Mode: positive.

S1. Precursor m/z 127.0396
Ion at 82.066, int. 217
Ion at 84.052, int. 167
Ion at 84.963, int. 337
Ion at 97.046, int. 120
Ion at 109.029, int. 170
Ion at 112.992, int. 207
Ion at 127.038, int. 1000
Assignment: Ion formula probably C6H7O3+. This scan alone may not settle the call. Eluted at 92 s.

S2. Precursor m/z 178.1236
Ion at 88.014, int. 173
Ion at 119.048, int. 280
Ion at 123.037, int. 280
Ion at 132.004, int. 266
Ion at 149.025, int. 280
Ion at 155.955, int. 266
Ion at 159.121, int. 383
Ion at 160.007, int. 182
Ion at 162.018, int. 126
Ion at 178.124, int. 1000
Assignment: Ion formula probably C11H16NO+. The call may need more than this one scan. Much of the strong signal is not assigned to this ion. Eluted at 92 s.

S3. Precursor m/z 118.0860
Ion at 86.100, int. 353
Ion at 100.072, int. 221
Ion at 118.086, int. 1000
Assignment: Composition C5H12NO2+; not identified further. This scan alone may not settle the call. Eluted at 96 s.

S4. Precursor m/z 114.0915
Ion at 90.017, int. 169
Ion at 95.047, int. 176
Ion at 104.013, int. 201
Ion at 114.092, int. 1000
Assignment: Composition C6H12NO+; not identified further. Eluted at 131 s.

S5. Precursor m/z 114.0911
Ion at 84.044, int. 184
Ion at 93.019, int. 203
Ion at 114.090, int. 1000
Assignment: Composition C6H12NO+; not identified further. This scan alone may not settle the call. Eluted at 133 s.

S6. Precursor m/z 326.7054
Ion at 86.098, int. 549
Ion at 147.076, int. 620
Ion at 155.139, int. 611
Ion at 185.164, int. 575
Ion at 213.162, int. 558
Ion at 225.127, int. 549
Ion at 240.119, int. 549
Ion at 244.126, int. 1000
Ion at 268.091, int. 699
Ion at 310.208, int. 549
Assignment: Unassigned. Eluted at 158 s.

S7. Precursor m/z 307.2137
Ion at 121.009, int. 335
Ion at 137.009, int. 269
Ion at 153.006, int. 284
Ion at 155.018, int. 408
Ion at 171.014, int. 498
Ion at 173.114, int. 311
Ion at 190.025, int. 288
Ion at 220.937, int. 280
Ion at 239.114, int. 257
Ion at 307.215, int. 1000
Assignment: No annotation. Eluted at 159 s.

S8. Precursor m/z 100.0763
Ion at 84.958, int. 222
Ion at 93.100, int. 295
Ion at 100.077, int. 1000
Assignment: Ion formula probably C5H10NO+. This scan alone may not settle the call. Eluted at 174 s.

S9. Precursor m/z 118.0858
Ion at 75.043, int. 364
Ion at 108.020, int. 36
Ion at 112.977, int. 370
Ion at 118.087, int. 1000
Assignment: Ion formula probably C5H12NO2+. This scan alone may not settle the call. Eluted at 178 s.

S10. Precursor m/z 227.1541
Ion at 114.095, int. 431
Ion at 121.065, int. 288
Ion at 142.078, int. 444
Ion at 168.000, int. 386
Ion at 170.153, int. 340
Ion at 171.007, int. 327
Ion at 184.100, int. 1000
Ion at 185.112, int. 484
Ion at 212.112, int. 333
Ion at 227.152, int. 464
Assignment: [M+H]+ of C15H18N2, probably N-Isopropyl-N-phenyl-p-phenylenediamine, CC(C)Nc1ccc(Nc2ccccc2)cc1. Much of the strong signal is not assigned to this ion. Eluted at 202 s.

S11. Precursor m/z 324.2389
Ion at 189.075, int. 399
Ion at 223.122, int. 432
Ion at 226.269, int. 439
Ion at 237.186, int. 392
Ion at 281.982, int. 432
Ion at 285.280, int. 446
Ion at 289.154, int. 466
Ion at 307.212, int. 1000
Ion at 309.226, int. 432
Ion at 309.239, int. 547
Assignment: Losses from the precursor: NH3 to 307.212. Eluted at 220 s.

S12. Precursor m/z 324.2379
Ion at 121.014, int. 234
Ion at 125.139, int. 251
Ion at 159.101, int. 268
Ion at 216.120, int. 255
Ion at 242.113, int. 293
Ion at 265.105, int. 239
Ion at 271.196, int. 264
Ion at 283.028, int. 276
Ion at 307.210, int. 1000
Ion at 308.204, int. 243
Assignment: Losses from the precursor: NH3 to 307.210. Tentative formulas, best first: C15H34NO6+ (25% of fragment height). Eluted at 226 s.

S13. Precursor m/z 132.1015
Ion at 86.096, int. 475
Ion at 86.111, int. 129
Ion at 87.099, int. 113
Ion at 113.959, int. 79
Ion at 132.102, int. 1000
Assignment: Tentatively Leucine, CC(C)CC(N)C(=O)O or a related isomer (C6H13NO2, [M+H]+). Class: Carboxylic acids and derivatives. Eluted at 236 s.
Peak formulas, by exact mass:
132.102 C6H14NO2+ precursor
86.096 C5H12N+ (loss of CH2O2)
Structure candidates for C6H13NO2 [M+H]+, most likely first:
Leucine, CC(C)CC(N)C(=O)O 0.61
Isoleucine, CCC(C)C(N)C(=O)O 0.07
not listed 0.32

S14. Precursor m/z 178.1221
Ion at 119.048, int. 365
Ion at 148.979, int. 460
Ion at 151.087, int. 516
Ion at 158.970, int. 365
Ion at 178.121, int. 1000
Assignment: Composition C11H16NO+; not identified further. This scan alone may not settle the call. Eluted at 248 s.

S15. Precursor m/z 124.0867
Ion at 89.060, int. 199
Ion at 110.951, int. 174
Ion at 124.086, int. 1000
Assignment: Composition C6H10N3+; not identified further. This scan alone may not settle the call. Eluted at 278 s.

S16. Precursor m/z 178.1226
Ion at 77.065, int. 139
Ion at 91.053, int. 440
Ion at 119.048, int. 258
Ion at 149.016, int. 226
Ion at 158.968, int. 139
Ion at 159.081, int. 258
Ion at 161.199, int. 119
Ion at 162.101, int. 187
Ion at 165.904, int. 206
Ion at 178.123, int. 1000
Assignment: Ion formula probably C11H16NO+. Eluted at 279 s.

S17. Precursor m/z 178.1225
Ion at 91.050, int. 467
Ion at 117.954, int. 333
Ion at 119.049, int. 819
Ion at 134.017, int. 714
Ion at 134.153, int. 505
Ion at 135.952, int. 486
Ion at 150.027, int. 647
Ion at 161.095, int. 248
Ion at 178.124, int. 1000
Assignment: Ion formula probably C11H16NO+. Eluted at 287 s.

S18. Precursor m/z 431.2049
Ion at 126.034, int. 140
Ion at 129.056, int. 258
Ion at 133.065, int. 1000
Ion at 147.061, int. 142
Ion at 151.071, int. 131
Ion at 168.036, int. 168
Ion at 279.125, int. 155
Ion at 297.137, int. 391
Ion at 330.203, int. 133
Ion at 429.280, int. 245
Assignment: Ion formula probably C24H31O7+. This scan alone may not settle the call. Much of the strong signal is not assigned to this ion. Eluted at 300 s.

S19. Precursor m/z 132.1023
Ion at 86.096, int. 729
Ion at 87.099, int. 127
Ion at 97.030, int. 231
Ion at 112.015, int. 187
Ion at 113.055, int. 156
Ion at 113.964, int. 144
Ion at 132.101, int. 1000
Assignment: C6H14NO2+; most likely C6H13NO2 as [M+H]+. No structure assigned. Eluted at 301 s.

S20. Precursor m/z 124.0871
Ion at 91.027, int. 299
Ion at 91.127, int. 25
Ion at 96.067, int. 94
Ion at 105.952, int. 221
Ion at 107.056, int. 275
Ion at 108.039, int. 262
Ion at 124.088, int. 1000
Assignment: Ion formula probably C6H10N3+. Eluted at 390 s.

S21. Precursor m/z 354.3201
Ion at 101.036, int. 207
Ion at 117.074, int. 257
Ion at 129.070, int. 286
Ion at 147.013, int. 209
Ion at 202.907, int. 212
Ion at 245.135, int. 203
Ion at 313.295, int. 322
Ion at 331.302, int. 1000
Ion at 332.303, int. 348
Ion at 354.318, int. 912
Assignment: Small ions: 129.070 C10H9+. Eluted at 394 s.

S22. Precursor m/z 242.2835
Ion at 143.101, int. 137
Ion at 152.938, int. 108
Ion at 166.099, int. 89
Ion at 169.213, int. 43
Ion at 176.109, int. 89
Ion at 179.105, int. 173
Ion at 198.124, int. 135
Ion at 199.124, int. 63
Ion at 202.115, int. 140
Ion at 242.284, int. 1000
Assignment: Ion formula probably C16H36N+. This scan alone may not settle the call. Eluted at 394 s.

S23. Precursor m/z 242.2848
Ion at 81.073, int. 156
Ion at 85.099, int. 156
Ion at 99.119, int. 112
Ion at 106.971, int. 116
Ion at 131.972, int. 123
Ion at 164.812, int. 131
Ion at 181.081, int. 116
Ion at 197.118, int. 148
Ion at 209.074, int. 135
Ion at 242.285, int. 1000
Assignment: Ion formula probably C16H36N+. Much of the strong signal is not assigned to this ion. Eluted at 395 s.

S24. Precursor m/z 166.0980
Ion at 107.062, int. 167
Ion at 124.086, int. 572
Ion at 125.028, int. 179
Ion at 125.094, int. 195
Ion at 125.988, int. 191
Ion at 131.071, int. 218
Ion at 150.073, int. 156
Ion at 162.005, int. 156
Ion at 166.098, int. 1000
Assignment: Ion formula probably C8H12N3O+. The call may need more than this one scan. Eluted at 404 s.

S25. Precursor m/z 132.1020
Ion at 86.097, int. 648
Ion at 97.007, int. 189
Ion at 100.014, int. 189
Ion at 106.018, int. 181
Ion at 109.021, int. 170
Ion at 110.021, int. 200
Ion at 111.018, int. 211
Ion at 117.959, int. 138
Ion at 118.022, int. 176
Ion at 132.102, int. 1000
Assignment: C6H14NO2+; most likely C6H13NO2 as [M+H]+. No structure assigned. Eluted at 461 s.

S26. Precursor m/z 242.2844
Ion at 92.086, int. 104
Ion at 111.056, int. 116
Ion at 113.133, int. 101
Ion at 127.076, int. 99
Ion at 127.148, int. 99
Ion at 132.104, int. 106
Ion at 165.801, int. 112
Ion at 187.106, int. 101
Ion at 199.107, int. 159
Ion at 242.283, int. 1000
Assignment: Ion formula probably C16H36N+. Eluted at 465 s.

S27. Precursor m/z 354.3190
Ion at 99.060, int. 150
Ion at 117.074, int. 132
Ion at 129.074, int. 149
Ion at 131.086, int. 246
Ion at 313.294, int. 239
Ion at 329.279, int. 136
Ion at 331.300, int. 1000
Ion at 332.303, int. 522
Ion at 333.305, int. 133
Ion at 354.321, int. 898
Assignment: Small ions: 131.086 C10H11+. Eluted at 480 s.

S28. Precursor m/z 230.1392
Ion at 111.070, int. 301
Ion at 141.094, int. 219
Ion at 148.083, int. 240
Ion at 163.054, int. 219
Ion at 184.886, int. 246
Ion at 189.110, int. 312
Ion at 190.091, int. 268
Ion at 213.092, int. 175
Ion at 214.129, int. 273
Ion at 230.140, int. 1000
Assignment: Ion formula probably C12H16N5+. The call may need more than this one scan. Much of the strong signal is not assigned to this ion. Eluted at 482 s.

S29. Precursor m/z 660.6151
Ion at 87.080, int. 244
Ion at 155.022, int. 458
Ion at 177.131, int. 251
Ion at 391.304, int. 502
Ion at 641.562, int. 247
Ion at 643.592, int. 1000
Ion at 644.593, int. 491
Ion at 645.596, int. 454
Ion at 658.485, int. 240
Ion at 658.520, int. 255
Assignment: Ion formula probably C39H82NO6+. Eluted at 508 s.

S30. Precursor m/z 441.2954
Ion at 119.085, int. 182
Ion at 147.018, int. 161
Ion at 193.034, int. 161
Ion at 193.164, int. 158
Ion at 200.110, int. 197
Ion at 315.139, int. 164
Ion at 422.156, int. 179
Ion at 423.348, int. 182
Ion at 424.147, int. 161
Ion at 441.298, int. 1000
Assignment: Small ions: 119.085 C9H11+. Eluted at 531 s.

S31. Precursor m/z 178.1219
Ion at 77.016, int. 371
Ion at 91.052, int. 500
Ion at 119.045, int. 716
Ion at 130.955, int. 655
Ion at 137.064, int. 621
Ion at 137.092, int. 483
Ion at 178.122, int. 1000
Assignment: Ion formula probably C11H16NO+. This scan alone may not settle the call. Eluted at 534 s.

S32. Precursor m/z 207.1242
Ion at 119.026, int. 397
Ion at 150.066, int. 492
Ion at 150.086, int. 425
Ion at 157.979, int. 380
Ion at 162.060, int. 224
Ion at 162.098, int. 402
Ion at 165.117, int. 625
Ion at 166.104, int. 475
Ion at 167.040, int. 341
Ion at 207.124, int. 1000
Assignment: Ion formula probably C10H15N4O+. This ion alone may not settle the call. Much of the strong signal is not assigned to this ion. Eluted at 543 s.

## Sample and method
Instrument: maXis
Study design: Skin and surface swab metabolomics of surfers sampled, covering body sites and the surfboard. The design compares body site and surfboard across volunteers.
Run type: blank
Method: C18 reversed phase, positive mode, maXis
Title: Surferbiome Ireland
Accession: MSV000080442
